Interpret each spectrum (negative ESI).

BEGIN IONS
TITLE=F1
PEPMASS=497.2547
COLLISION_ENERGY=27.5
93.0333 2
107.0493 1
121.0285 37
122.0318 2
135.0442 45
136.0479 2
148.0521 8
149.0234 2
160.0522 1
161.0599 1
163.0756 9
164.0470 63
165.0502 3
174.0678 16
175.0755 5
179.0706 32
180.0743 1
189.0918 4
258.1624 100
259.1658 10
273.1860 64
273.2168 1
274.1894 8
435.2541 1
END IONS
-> No confident formula. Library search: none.

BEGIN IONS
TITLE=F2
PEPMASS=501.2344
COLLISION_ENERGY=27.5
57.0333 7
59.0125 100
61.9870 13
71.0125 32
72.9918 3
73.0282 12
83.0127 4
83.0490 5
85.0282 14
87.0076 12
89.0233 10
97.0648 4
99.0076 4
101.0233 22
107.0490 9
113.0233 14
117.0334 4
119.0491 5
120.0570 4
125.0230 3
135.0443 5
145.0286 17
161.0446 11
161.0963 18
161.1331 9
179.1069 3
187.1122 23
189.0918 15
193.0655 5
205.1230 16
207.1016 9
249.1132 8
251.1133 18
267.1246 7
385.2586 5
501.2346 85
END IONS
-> Composition C24H37O11-; not identified further.

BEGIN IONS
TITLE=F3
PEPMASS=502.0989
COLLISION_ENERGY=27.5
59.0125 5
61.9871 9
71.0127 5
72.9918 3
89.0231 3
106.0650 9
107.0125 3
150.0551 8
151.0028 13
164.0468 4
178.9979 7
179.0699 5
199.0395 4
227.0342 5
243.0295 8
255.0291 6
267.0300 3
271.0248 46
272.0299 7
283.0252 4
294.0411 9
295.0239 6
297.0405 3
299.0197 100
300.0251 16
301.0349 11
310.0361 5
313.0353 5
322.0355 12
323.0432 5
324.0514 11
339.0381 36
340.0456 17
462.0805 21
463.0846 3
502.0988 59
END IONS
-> Losses from the precursor: C6H10O5 to 340.0456, C6H12O6 to 322.0355, C8H13NO5 to 299.0197. No confident formula. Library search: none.

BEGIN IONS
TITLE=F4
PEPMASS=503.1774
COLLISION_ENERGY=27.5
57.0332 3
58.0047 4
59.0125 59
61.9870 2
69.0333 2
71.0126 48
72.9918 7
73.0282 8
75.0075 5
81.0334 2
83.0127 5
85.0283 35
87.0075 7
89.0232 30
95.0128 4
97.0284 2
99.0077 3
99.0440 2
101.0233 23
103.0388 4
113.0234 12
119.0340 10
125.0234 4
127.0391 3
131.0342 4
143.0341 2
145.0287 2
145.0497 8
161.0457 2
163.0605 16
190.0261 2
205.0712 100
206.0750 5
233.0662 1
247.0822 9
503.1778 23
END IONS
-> C22H31O13-; most likely C22H32O13 as [M-H]-. No structure assigned.

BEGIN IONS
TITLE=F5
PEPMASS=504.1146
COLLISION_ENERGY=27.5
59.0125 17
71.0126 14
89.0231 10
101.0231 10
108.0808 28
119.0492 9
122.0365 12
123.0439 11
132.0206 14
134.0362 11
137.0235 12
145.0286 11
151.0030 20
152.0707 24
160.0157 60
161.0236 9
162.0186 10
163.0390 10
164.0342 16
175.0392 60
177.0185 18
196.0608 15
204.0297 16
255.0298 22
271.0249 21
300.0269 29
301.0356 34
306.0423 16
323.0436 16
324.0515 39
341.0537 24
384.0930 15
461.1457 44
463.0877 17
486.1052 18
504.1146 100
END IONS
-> C23H22NO12-; most likely C23H23NO12 as [M-H]-. No structure assigned.

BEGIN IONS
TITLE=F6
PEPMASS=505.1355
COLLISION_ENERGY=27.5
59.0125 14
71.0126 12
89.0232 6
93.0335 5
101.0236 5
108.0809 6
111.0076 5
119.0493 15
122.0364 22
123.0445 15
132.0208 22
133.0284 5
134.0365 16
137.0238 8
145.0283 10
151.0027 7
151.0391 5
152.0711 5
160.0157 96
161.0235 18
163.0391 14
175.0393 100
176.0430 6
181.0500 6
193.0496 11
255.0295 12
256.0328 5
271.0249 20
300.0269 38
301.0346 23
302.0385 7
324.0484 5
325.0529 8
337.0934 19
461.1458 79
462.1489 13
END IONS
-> Losses from the precursor: CO2 to 461.1458. Fragments with one fitting formula: 122.0364 C5H4N3O-. No confident formula. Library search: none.

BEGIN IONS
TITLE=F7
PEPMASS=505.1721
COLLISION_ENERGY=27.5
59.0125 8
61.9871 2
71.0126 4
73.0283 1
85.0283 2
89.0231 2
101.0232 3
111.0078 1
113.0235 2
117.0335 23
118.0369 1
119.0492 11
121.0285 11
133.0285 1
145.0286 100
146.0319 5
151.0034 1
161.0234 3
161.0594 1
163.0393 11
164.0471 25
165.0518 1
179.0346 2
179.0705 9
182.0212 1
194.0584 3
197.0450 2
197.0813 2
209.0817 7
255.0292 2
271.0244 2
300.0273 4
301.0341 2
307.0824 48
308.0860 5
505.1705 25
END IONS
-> Candidate ion formulas, none certain: C26H25N4O7- (90% of fragment height). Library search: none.

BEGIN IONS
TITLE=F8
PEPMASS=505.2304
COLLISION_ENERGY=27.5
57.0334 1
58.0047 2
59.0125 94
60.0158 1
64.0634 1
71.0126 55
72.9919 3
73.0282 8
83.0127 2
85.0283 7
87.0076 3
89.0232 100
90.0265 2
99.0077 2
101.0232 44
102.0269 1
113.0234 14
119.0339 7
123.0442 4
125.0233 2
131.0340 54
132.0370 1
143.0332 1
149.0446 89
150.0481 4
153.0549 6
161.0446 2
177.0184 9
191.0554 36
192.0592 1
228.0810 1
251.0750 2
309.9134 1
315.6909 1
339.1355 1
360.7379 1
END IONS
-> Candidate ion formulas, none certain: C24H33N4O8- (98% of fragment height). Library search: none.

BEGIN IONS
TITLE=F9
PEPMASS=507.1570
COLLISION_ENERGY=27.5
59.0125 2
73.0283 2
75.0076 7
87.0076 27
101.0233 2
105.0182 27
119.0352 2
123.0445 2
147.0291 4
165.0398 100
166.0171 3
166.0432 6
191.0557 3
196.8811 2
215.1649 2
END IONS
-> Candidate ion formulas, none certain: C22H29N4O6P2- (97% of fragment height). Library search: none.

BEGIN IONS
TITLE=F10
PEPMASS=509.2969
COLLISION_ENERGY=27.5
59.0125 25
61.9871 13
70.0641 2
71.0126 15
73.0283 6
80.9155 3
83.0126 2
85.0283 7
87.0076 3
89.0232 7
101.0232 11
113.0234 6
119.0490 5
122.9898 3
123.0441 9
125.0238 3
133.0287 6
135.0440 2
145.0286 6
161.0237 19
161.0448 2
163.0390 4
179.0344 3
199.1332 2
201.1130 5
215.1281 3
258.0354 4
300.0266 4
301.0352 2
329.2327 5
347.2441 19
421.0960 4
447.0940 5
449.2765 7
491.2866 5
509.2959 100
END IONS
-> Composition C24H45O11-; not identified further.

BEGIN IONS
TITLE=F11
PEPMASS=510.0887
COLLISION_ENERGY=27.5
61.9870 18
65.0019 2
81.9649 1
83.0124 1
107.0130 3
108.0199 1
109.0285 3
121.0285 4
151.0028 13
152.0061 2
160.0116 1
161.0234 2
163.0031 3
178.9977 6
227.0350 4 C13H7O4-
229.0513 1
243.0291 8
245.0442 2
254.0223 1
255.0294 21
255.0548 2
256.0327 3
271.0246 46
272.0294 5
283.0239 1
299.0191 2
300.0274 72 C15H8O7-•
301.0347 61 C15H9O7-
301.0696 3
302.0387 5
331.0828 1
447.0932 100
448.0965 14
END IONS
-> Tentative composition C21H20NO14-.

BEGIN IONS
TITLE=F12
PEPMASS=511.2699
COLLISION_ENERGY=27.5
59.0125 5
61.9869 2
63.0847 2
82.0045 2
135.0443 20
147.0442 3
159.0426 2
173.0605 6 C11H9O2-
174.0683 7
175.0760 5 C11H11O2-
178.0627 3
188.0836 100 C12H12O2-•
189.0877 10
203.1073 34 C13H15O2-
242.1295 3
257.1526 15
258.1623 36 C17H22O2-•
259.1646 4
273.1864 28 C18H25O2-
408.2305 59 C26H32O4-•
409.2349 10
423.2537 31 C27H35O4- (loss of C3H4O3)
424.2565 5
467.2816 3
END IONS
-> Tentative composition C30H39O7-.

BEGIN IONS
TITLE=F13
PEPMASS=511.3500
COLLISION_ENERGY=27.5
59.0125 49
81.0334 4
83.0490 11
125.0708 1
207.1495 2
224.1771 2
225.1603 7 C12H21N2O2-
333.2290 2
433.3176 5 C24H41N4O3- (loss of C2H6O3)
451.3289 100 C24H43N4O4- (loss of C2H4O2)
452.3323 18
END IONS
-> Tentative composition C26H47N4O6-. Likely class: Lactams.

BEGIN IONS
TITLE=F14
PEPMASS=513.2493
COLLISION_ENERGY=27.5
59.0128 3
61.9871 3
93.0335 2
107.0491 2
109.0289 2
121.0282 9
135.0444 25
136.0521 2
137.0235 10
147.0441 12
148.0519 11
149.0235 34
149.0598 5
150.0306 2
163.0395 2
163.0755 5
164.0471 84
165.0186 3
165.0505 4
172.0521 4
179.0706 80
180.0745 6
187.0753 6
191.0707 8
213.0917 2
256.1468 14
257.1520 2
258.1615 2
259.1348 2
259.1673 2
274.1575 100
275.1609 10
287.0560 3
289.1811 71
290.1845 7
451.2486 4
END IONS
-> No confident formula. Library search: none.

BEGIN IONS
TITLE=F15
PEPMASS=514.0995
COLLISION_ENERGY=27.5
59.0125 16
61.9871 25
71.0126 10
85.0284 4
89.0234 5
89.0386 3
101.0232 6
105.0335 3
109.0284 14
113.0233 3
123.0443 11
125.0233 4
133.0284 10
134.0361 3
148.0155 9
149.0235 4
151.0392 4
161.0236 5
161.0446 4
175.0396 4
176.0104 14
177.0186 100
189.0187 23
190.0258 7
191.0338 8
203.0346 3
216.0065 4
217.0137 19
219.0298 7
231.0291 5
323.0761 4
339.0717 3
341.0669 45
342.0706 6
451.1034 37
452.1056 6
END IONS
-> Candidate ion formulas, none certain: C16H26N3O12P2- (91% of fragment height). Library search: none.

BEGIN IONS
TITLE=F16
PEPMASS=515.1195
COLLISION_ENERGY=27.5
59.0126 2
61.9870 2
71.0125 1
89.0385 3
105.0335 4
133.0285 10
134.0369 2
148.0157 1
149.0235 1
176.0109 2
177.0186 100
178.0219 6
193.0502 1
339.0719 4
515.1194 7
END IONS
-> No confident formula. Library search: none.

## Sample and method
Organism listed for the study: Cinnamomum camphora
Mass spectrometer: Q Exactive
Dataset: Reference metabolome of Cinnamomum camphora, several tissues, redundant spectra removed
